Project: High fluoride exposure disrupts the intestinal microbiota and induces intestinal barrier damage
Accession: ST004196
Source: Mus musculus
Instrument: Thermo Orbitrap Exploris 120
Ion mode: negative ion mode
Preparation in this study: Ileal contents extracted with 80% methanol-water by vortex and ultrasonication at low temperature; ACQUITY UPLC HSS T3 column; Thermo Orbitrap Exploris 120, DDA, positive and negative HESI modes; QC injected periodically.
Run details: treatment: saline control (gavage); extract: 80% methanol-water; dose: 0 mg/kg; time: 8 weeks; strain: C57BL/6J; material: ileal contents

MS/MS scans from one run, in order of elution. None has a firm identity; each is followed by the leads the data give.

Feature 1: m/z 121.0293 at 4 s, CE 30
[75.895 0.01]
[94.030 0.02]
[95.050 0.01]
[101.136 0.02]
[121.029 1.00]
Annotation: Tentative composition C7H5O2-.

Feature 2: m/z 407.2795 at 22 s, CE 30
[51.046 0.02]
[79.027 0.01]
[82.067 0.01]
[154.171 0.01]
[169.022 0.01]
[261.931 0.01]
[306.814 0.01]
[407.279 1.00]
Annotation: Tentative composition C24H39O5-.

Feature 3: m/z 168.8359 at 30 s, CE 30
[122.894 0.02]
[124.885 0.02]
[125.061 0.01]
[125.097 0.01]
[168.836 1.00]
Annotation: Reads as inorganic or metal-containing ion. Confidence 0.65.

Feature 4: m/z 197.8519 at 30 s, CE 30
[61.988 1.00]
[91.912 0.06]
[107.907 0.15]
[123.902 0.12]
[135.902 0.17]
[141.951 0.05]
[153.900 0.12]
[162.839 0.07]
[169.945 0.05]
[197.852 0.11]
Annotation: Reads as inorganic or metal-containing ion. Confidence 0.80. The spectrum may be mixed.

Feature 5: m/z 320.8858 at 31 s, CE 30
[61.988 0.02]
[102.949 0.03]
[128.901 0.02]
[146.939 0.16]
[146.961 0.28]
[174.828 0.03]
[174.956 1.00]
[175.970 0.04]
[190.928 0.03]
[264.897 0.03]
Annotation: Reads as inorganic or metal-containing ion. Confidence 0.80.

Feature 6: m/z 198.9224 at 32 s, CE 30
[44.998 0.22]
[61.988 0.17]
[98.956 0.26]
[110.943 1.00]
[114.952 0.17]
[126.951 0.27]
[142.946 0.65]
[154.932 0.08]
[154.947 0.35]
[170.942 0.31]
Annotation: Reads as inorganic or metal-containing ion. Confidence 0.80. The spectrum may be mixed.

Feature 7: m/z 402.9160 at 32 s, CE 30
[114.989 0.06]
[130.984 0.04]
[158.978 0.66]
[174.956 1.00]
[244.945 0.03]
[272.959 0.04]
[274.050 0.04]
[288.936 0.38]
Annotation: Reads as inorganic or metal-containing ion. Confidence 0.80.

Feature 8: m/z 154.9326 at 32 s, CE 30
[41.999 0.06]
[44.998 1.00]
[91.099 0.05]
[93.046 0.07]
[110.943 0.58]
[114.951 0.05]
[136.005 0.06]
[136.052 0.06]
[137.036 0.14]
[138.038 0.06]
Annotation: Neutral losses: CO2 to 110.943. Formula: undetermined. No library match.
